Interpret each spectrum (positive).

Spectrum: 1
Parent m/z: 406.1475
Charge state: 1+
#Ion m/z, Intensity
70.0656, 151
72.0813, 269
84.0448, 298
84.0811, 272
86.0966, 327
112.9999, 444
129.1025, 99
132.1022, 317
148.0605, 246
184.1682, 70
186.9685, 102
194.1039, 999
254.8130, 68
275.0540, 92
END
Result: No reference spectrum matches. No confident formula. Low-mass fragments fit 132.1022 C6H14NO2+, 129.1025 C6H13N2O+, 86.0966 C5H12N+, 84.0811 C5H10N+, 84.0448 C4H6NO+, 72.0813 C4H10N+, 70.0656 C4H8N+. Often a marker: 86.0966 (leucine or isoleucine immonium), 84.0811 (lysine or pipecolate immonium), 84.0448 (glutamate or glutamine fragment); isomers are possible. RT 0.4 min.

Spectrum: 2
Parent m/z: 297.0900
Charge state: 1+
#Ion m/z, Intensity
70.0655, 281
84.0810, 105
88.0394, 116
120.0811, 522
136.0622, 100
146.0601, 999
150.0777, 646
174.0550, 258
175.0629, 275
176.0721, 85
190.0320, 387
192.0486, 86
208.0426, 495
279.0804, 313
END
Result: Likely formula C13H16N2O4S ([M+H]+, ion C13H17N2O4S+). (p = 0.71). RT 0.6 min.
Assigned peaks: 70.0655: C4H8N+; 84.0810: C5H10N+; 88.0394: C3H6NO2+; 120.0811: C8H10N+; 146.0601: C9H8NO+; 174.0550: C10H8NO2+; 175.0629: C10H9NO2+•; 190.0320: C10H8NOS+; 192.0486: C10H10NOS+; 208.0426: C10H10NO2S+ (C3H7NO2 lost); 279.0804: C13H15N2O3S+ (H2O lost)

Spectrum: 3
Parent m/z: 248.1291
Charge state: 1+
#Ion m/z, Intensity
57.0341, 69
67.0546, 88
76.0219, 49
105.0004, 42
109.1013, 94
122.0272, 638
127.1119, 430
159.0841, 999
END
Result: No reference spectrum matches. No confident formula. Low-mass fragments fit 127.1119 C8H15O+, 109.1013 C8H13+, 67.0546 C5H7+, 57.0341 C3H5O+. RT 3.0 min.

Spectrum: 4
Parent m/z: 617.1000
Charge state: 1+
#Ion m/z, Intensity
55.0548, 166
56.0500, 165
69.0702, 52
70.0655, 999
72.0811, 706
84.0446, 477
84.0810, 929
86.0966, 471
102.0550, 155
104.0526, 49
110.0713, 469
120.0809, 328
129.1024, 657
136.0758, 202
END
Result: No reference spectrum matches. No confident formula. Low-mass fragments fit 136.0758 C8H10NO+, 129.1024 C6H13N2O+, 120.0809 C8H10N+, 110.0713 C5H8N3+, 102.0550 C4H8NO2+, 86.0966 C5H12N+, 84.0810 C5H10N+, 84.0446 C4H6NO+, 72.0811 C4H10N+, 70.0655 C4H8N+, 69.0702 C5H9+, 56.0500 C3H6N+, 55.0548 C4H7+. Often a marker: 136.0758 (tyrosine immonium), 120.0809 (phenylalanine immonium), 110.0713 (histidine immonium); isomers are possible. RT 3.1 min.

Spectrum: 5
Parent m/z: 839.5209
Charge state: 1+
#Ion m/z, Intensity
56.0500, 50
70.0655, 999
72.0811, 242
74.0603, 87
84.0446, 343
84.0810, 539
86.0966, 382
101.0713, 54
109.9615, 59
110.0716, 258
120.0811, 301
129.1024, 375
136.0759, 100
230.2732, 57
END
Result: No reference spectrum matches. No confident formula. Low-mass fragments fit 136.0759 C8H10NO+, 129.1024 C6H13N2O+, 120.0811 C8H10N+, 110.0716 C5H8N3+, 101.0713 C4H9N2O+, 86.0966 C5H12N+, 84.0810 C5H10N+, 84.0446 C4H6NO+, 74.0603 C3H8NO+, 72.0811 C4H10N+, 70.0655 C4H8N+, 56.0500 C3H6N+. Often a marker: 120.0811 (phenylalanine immonium), 110.0716 (histidine immonium), 86.0966 (leucine or isoleucine immonium); isomers are possible. RT 3.3 min.

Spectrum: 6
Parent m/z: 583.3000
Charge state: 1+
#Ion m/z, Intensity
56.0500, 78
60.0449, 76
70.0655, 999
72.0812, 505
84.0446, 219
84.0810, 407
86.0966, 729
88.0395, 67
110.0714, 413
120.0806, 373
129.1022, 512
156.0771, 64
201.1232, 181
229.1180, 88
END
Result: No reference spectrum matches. No confident formula. Low-mass fragments fit 156.0771 C6H10N3O2+, 129.1022 C6H13N2O+, 120.0806 C8H10N+, 110.0714 C5H8N3+, 88.0395 C3H6NO2+, 86.0966 C5H12N+, 84.0810 C5H10N+, 84.0446 C4H6NO+, 72.0812 C4H10N+, 70.0655 C4H8N+, 60.0449 C2H6NO+, 56.0500 C3H6N+. Often a marker: 120.0806 (phenylalanine immonium), 110.0714 (histidine immonium), 86.0966 (leucine or isoleucine immonium); isomers are possible. RT 3.3 min.

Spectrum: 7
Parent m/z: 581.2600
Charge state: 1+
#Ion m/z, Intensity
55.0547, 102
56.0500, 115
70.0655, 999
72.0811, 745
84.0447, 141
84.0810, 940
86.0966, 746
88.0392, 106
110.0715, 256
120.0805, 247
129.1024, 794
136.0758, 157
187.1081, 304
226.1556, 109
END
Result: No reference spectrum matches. No confident formula. Low-mass fragments fit 136.0758 C8H10NO+, 129.1024 C6H13N2O+, 120.0805 C8H10N+, 110.0715 C5H8N3+, 88.0392 C3H6NO2+, 86.0966 C5H12N+, 84.0810 C5H10N+, 84.0447 C4H6NO+, 72.0811 C4H10N+, 70.0655 C4H8N+, 56.0500 C3H6N+, 55.0547 C4H7+. Often a marker: 136.0758 (tyrosine immonium), 120.0805 (phenylalanine immonium), 110.0715 (histidine immonium); isomers are possible. RT 3.3 min.

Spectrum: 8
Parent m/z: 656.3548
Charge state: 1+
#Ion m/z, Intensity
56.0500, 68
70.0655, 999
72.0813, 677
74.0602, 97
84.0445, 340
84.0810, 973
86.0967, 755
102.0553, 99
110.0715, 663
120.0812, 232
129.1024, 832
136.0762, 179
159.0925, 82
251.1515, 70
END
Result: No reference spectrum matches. Ranked ion formulas (unconfirmed): C35H50N3O9+ (score 0.15, explains 98%). Low-mass fragments fit 159.0925 C10H11N2+, 136.0762 C8H10NO+, 129.1024 C6H13N2O+, 120.0812 C8H10N+, 110.0715 C5H8N3+, 102.0553 C4H8NO2+, 86.0967 C5H12N+, 84.0810 C5H10N+, 84.0445 C4H6NO+, 74.0602 C3H8NO+, 72.0813 C4H10N+, 70.0655 C4H8N+, 56.0500 C3H6N+. Often a marker: 136.0762 (tyrosine immonium), 120.0812 (phenylalanine immonium), 110.0715 (histidine immonium); isomers are possible. RT 3.4 min.

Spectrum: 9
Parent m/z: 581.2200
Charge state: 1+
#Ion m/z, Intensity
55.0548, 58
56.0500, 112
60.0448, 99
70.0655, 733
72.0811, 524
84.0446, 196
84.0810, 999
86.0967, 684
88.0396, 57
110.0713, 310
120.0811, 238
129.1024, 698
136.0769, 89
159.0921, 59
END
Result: [M+H]+ of C24H32N6O11; probably Tavilermide, NCCCCC1NC(=O)C(CCC(=O)O)NC(=O)c2cc([N+](=O)[O-])ccc2OCCC(C(=O)NCC(=O)O)NC1=O or a near isomer. Class: Polypeptides. (p = 0.83). RT 3.4 min.
Ranked candidates for C24H32N6O11 [M+H]+: Tavilermide, NCCCCC1NC(=O)C(CCC(=O)O)NC(=O)c2cc([N+](=O)[O-])ccc2OCCC(C(=O)NCC(=O)O)NC1=O: 83%; not listed: 17%
Assigned peaks: 55.0548: C4H7+; 56.0500: C3H6N+; 60.0448: C2H6NO+; 70.0655: C4H8N+; 72.0811: C4H10N+; 84.0446: C4H6NO+; 84.0810: C5H10N+; 86.0967: C5H12N+; 88.0396: C3H6NO2+; 110.0713: C5H8N3+; 120.0811: C8H10N+; 129.1024: C6H13N2O+; 159.0921: C10H11N2+

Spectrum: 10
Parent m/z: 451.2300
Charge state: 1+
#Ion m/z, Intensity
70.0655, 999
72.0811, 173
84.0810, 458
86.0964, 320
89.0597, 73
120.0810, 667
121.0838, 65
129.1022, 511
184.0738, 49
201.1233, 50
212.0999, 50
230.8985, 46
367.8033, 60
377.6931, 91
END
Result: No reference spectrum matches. Ranked ion formulas (unconfirmed): C20H31N6O6+ (score 0.21, explains 85%). Low-mass fragments fit 129.1022 C6H13N2O+, 120.0810 C8H10N+, 89.0597 C4H9O2+, 86.0964 C5H12N+, 84.0810 C5H10N+, 72.0811 C4H10N+, 70.0655 C4H8N+. Often a marker: 120.0810 (phenylalanine immonium), 84.0810 (lysine or pipecolate immonium), 70.0655 (proline immonium); isomers are possible. RT 3.4 min.

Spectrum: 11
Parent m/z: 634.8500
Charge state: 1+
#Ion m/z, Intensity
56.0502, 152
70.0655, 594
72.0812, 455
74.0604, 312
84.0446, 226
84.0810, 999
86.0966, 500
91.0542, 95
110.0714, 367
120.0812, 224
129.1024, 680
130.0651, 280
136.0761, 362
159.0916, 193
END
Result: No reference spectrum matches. No confident formula. Low-mass fragments fit 159.0916 C10H11N2+, 136.0761 C8H10NO+, 130.0651 C9H8N+, 129.1024 C6H13N2O+, 120.0812 C8H10N+, 110.0714 C5H8N3+, 91.0542 C7H7+, 86.0966 C5H12N+, 84.0810 C5H10N+, 84.0446 C4H6NO+, 74.0604 C3H8NO+, 72.0812 C4H10N+, 70.0655 C4H8N+, 56.0502 C3H6N+. Often a marker: 159.0916 (tryptophan immonium), 136.0761 (tyrosine immonium), 130.0651 (indole methylene); isomers are possible. RT 3.4 min.

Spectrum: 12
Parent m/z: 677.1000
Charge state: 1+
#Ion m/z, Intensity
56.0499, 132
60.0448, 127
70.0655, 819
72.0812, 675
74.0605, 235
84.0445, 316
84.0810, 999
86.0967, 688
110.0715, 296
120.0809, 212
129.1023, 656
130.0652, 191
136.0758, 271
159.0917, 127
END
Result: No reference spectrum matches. No confident formula. Low-mass fragments fit 159.0917 C10H11N2+, 136.0758 C8H10NO+, 130.0652 C9H8N+, 129.1023 C6H13N2O+, 120.0809 C8H10N+, 110.0715 C5H8N3+, 86.0967 C5H12N+, 84.0810 C5H10N+, 84.0445 C4H6NO+, 74.0605 C3H8NO+, 72.0812 C4H10N+, 70.0655 C4H8N+, 60.0448 C2H6NO+, 56.0499 C3H6N+. Often a marker: 136.0758 (tyrosine immonium), 130.0652 (indole methylene), 120.0809 (phenylalanine immonium); isomers are possible. RT 3.6 min.

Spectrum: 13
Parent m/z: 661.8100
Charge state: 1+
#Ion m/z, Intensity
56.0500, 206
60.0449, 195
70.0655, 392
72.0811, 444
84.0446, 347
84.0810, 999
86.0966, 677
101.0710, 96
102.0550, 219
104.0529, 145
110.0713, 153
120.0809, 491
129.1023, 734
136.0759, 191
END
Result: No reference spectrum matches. No confident formula. Low-mass fragments fit 136.0759 C8H10NO+, 129.1023 C6H13N2O+, 120.0809 C8H10N+, 110.0713 C5H8N3+, 102.0550 C4H8NO2+, 101.0710 C4H9N2O+, 86.0966 C5H12N+, 84.0810 C5H10N+, 84.0446 C4H6NO+, 72.0811 C4H10N+, 70.0655 C4H8N+, 60.0449 C2H6NO+, 56.0500 C3H6N+. Often a marker: 136.0759 (tyrosine immonium), 120.0809 (phenylalanine immonium), 110.0713 (histidine immonium); isomers are possible. RT 3.7 min.

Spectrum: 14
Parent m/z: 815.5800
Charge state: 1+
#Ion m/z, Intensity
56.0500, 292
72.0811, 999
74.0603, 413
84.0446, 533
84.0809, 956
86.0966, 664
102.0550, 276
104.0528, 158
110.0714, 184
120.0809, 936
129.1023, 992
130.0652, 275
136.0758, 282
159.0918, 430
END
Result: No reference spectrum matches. No confident formula. Low-mass fragments fit 159.0918 C10H11N2+, 136.0758 C8H10NO+, 130.0652 C9H8N+, 129.1023 C6H13N2O+, 120.0809 C8H10N+, 110.0714 C5H8N3+, 102.0550 C4H8NO2+, 86.0966 C5H12N+, 84.0809 C5H10N+, 84.0446 C4H6NO+, 74.0603 C3H8NO+, 72.0811 C4H10N+, 56.0500 C3H6N+. Often a marker: 159.0918 (tryptophan immonium), 136.0758 (tyrosine immonium), 130.0652 (indole methylene); isomers are possible. RT 3.9 min.

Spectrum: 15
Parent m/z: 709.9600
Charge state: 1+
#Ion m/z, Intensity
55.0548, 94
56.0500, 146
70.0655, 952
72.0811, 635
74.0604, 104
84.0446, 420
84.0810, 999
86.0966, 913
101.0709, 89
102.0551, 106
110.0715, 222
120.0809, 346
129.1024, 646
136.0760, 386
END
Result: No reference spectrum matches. No confident formula. Low-mass fragments fit 136.0760 C8H10NO+, 129.1024 C6H13N2O+, 120.0809 C8H10N+, 110.0715 C5H8N3+, 102.0551 C4H8NO2+, 101.0709 C4H9N2O+, 86.0966 C5H12N+, 84.0810 C5H10N+, 84.0446 C4H6NO+, 74.0604 C3H8NO+, 72.0811 C4H10N+, 70.0655 C4H8N+, 56.0500 C3H6N+, 55.0548 C4H7+. Often a marker: 136.0760 (tyrosine immonium), 120.0809 (phenylalanine immonium), 110.0715 (histidine immonium); isomers are possible. RT 4.1 min.

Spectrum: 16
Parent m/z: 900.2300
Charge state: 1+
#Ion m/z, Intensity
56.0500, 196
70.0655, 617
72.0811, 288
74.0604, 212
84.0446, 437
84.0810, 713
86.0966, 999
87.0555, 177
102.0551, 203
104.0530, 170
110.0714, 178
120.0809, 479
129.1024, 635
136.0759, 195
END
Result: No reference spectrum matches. No confident formula. Low-mass fragments fit 136.0759 C8H10NO+, 129.1024 C6H13N2O+, 120.0809 C8H10N+, 110.0714 C5H8N3+, 102.0551 C4H8NO2+, 87.0555 C3H7N2O+, 86.0966 C5H12N+, 84.0810 C5H10N+, 84.0446 C4H6NO+, 74.0604 C3H8NO+, 72.0811 C4H10N+, 70.0655 C4H8N+, 56.0500 C3H6N+. Often a marker: 136.0759 (tyrosine immonium), 120.0809 (phenylalanine immonium), 110.0714 (histidine immonium); isomers are possible. RT 4.1 min.

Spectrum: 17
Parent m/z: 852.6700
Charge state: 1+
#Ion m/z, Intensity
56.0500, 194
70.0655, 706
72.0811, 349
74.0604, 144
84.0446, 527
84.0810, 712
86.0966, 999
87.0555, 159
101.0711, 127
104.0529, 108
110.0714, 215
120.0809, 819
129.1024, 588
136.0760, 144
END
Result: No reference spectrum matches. No confident formula. Low-mass fragments fit 136.0760 C8H10NO+, 129.1024 C6H13N2O+, 120.0809 C8H10N+, 110.0714 C5H8N3+, 101.0711 C4H9N2O+, 87.0555 C3H7N2O+, 86.0966 C5H12N+, 84.0810 C5H10N+, 84.0446 C4H6NO+, 74.0604 C3H8NO+, 72.0811 C4H10N+, 70.0655 C4H8N+, 56.0500 C3H6N+. Often a marker: 120.0809 (phenylalanine immonium), 110.0714 (histidine immonium), 86.0966 (leucine or isoleucine immonium); isomers are possible. RT 4.2 min.

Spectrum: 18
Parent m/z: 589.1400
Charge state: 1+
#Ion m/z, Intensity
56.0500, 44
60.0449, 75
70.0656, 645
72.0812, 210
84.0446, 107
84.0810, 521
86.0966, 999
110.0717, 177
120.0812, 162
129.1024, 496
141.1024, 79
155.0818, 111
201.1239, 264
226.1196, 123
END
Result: Tentative composition C31H27Cl2N4O4+. (p = 0.52). RT 4.3 min.
Assigned peaks: 56.0500: C3H6N+; 60.0449: C2H6NO+; 70.0656: C4H8N+; 72.0812: C4H10N+; 84.0446: C4H6NO+; 84.0810: C5H10N+; 86.0966: C5H12N+; 110.0717: C5H8N3+; 120.0812: C8H10N+; 129.1024: C6H13N2O+; 141.1024: C7H13N2O+; 155.0818: C7H11N2O2+; 201.1239: C9H17N2O3+; 226.1196: C10H16N3O3+

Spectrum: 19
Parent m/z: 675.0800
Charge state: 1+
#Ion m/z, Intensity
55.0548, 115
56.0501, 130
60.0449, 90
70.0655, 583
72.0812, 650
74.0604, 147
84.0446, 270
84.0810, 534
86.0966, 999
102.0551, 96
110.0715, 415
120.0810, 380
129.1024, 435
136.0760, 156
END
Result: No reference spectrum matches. No confident formula. Low-mass fragments fit 136.0760 C8H10NO+, 129.1024 C6H13N2O+, 120.0810 C8H10N+, 110.0715 C5H8N3+, 102.0551 C4H8NO2+, 86.0966 C5H12N+, 84.0810 C5H10N+, 84.0446 C4H6NO+, 74.0604 C3H8NO+, 72.0812 C4H10N+, 70.0655 C4H8N+, 60.0449 C2H6NO+, 56.0501 C3H6N+, 55.0548 C4H7+. Often a marker: 136.0760 (tyrosine immonium), 120.0810 (phenylalanine immonium), 110.0715 (histidine immonium); isomers are possible. RT 4.5 min.

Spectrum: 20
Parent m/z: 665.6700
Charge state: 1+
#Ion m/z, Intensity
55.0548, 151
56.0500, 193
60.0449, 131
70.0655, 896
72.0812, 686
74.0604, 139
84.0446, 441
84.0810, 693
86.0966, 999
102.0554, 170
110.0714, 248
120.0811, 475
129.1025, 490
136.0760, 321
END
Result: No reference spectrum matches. Ranked ion formulas (unconfirmed): C46H85N2+ (score 0.13, explains 58%). Low-mass fragments fit 136.0760 C8H10NO+, 129.1025 C6H13N2O+, 120.0811 C8H10N+, 110.0714 C5H8N3+, 102.0554 C4H8NO2+, 86.0966 C5H12N+, 84.0810 C5H10N+, 84.0446 C4H6NO+, 74.0604 C3H8NO+, 72.0812 C4H10N+, 70.0655 C4H8N+, 60.0449 C2H6NO+, 56.0500 C3H6N+, 55.0548 C4H7+. Often a marker: 136.0760 (tyrosine immonium), 120.0811 (phenylalanine immonium), 110.0714 (histidine immonium); isomers are possible. RT 4.5 min.

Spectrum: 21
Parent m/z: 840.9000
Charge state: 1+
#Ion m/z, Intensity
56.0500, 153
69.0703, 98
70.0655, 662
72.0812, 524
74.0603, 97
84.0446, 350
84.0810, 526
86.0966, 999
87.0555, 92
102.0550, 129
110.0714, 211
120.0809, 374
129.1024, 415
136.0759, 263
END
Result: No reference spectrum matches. No confident formula. Low-mass fragments fit 136.0759 C8H10NO+, 129.1024 C6H13N2O+, 120.0809 C8H10N+, 110.0714 C5H8N3+, 102.0550 C4H8NO2+, 87.0555 C3H7N2O+, 86.0966 C5H12N+, 84.0810 C5H10N+, 84.0446 C4H6NO+, 74.0603 C3H8NO+, 72.0812 C4H10N+, 70.0655 C4H8N+, 69.0703 C5H9+, 56.0500 C3H6N+. Often a marker: 136.0759 (tyrosine immonium), 120.0809 (phenylalanine immonium), 110.0714 (histidine immonium); isomers are possible. RT 4.6 min.

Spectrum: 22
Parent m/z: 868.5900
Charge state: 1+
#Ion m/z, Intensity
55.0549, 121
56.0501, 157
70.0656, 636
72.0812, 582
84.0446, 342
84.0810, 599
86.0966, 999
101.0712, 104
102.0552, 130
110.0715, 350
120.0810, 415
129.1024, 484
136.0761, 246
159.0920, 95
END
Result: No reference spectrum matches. No confident formula. Low-mass fragments fit 159.0920 C10H11N2+, 136.0761 C8H10NO+, 129.1024 C6H13N2O+, 120.0810 C8H10N+, 110.0715 C5H8N3+, 102.0552 C4H8NO2+, 101.0712 C4H9N2O+, 86.0966 C5H12N+, 84.0810 C5H10N+, 84.0446 C4H6NO+, 72.0812 C4H10N+, 70.0656 C4H8N+, 56.0501 C3H6N+, 55.0549 C4H7+. Often a marker: 136.0761 (tyrosine immonium), 120.0810 (phenylalanine immonium), 110.0715 (histidine immonium); isomers are possible. RT 4.6 min.

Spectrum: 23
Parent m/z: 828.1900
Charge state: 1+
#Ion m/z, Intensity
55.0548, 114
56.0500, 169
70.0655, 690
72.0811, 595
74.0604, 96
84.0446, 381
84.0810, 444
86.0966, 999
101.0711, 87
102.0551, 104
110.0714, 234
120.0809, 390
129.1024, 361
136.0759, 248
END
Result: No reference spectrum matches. No confident formula. Low-mass fragments fit 136.0759 C8H10NO+, 129.1024 C6H13N2O+, 120.0809 C8H10N+, 110.0714 C5H8N3+, 102.0551 C4H8NO2+, 101.0711 C4H9N2O+, 86.0966 C5H12N+, 84.0810 C5H10N+, 84.0446 C4H6NO+, 74.0604 C3H8NO+, 72.0811 C4H10N+, 70.0655 C4H8N+, 56.0500 C3H6N+, 55.0548 C4H7+. Often a marker: 136.0759 (tyrosine immonium), 120.0809 (phenylalanine immonium), 110.0714 (histidine immonium); isomers are possible. RT 4.9 min.

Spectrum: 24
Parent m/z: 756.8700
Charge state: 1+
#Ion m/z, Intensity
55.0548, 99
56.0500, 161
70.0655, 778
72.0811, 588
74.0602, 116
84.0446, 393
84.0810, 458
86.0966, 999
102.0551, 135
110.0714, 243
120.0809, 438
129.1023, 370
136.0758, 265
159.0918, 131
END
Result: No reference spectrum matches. No confident formula. Low-mass fragments fit 159.0918 C10H11N2+, 136.0758 C8H10NO+, 129.1023 C6H13N2O+, 120.0809 C8H10N+, 110.0714 C5H8N3+, 102.0551 C4H8NO2+, 86.0966 C5H12N+, 84.0810 C5H10N+, 84.0446 C4H6NO+, 74.0602 C3H8NO+, 72.0811 C4H10N+, 70.0655 C4H8N+, 56.0500 C3H6N+, 55.0548 C4H7+. Often a marker: 136.0758 (tyrosine immonium), 120.0809 (phenylalanine immonium), 110.0714 (histidine immonium); isomers are possible. RT 5.0 min.

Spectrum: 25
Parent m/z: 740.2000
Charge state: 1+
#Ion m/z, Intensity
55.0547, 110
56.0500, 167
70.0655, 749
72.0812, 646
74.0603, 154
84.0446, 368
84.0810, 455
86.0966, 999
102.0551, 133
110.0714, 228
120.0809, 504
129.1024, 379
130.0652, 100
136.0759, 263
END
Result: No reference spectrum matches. Ranked ion formulas (unconfirmed): C27H38N3O21+ (score 0.14, explains 95%). Low-mass fragments fit 136.0759 C8H10NO+, 130.0652 C9H8N+, 129.1024 C6H13N2O+, 120.0809 C8H10N+, 110.0714 C5H8N3+, 102.0551 C4H8NO2+, 86.0966 C5H12N+, 84.0810 C5H10N+, 84.0446 C4H6NO+, 74.0603 C3H8NO+, 72.0812 C4H10N+, 70.0655 C4H8N+, 56.0500 C3H6N+, 55.0547 C4H7+. Often a marker: 136.0759 (tyrosine immonium), 120.0809 (phenylalanine immonium), 110.0714 (histidine immonium); isomers are possible. RT 5.0 min.

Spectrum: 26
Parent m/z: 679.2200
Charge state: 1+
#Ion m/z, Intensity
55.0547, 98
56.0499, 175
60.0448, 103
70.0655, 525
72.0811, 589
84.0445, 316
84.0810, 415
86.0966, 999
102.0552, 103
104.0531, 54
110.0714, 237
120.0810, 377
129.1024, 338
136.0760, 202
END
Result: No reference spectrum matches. No confident formula. Low-mass fragments fit 136.0760 C8H10NO+, 129.1024 C6H13N2O+, 120.0810 C8H10N+, 110.0714 C5H8N3+, 102.0552 C4H8NO2+, 86.0966 C5H12N+, 84.0810 C5H10N+, 84.0445 C4H6NO+, 72.0811 C4H10N+, 70.0655 C4H8N+, 60.0448 C2H6NO+, 56.0499 C3H6N+, 55.0547 C4H7+. Often a marker: 136.0760 (tyrosine immonium), 120.0810 (phenylalanine immonium), 110.0714 (histidine immonium); isomers are possible. RT 5.1 min.

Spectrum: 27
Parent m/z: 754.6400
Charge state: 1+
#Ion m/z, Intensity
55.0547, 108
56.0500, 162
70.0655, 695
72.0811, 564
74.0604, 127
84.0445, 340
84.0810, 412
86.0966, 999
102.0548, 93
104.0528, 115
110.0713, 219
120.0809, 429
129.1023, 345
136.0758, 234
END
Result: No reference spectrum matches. No confident formula. Low-mass fragments fit 136.0758 C8H10NO+, 129.1023 C6H13N2O+, 120.0809 C8H10N+, 110.0713 C5H8N3+, 102.0548 C4H8NO2+, 86.0966 C5H12N+, 84.0810 C5H10N+, 84.0445 C4H6NO+, 74.0604 C3H8NO+, 72.0811 C4H10N+, 70.0655 C4H8N+, 56.0500 C3H6N+, 55.0547 C4H7+. Often a marker: 136.0758 (tyrosine immonium), 120.0809 (phenylalanine immonium), 110.0713 (histidine immonium); isomers are possible. RT 5.1 min.

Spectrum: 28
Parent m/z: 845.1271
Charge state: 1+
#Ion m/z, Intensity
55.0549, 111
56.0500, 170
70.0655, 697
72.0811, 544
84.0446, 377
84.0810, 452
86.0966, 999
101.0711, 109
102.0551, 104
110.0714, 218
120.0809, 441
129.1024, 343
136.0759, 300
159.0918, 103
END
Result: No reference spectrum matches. No confident formula. Low-mass fragments fit 159.0918 C10H11N2+, 136.0759 C8H10NO+, 129.1024 C6H13N2O+, 120.0809 C8H10N+, 110.0714 C5H8N3+, 102.0551 C4H8NO2+, 101.0711 C4H9N2O+, 86.0966 C5H12N+, 84.0810 C5H10N+, 84.0446 C4H6NO+, 72.0811 C4H10N+, 70.0655 C4H8N+, 56.0500 C3H6N+, 55.0549 C4H7+. Often a marker: 136.0759 (tyrosine immonium), 120.0809 (phenylalanine immonium), 110.0714 (histidine immonium); isomers are possible. RT 5.2 min.

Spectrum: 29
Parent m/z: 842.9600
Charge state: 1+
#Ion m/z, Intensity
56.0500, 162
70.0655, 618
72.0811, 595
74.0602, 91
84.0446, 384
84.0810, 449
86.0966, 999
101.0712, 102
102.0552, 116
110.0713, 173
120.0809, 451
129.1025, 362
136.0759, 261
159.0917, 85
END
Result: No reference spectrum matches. No confident formula. Low-mass fragments fit 159.0917 C10H11N2+, 136.0759 C8H10NO+, 129.1025 C6H13N2O+, 120.0809 C8H10N+, 110.0713 C5H8N3+, 102.0552 C4H8NO2+, 101.0712 C4H9N2O+, 86.0966 C5H12N+, 84.0810 C5H10N+, 84.0446 C4H6NO+, 74.0602 C3H8NO+, 72.0811 C4H10N+, 70.0655 C4H8N+, 56.0500 C3H6N+. Often a marker: 136.0759 (tyrosine immonium), 120.0809 (phenylalanine immonium), 110.0713 (histidine immonium); isomers are possible. RT 5.5 min.

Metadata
Organism or sample type: Mus musculus
Instrument: Q Exactive
Method: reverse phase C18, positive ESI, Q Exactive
Material: jejunum
Extract: methanol-water (1:1)
Title: ABX 3D Mouse Plates 1-16
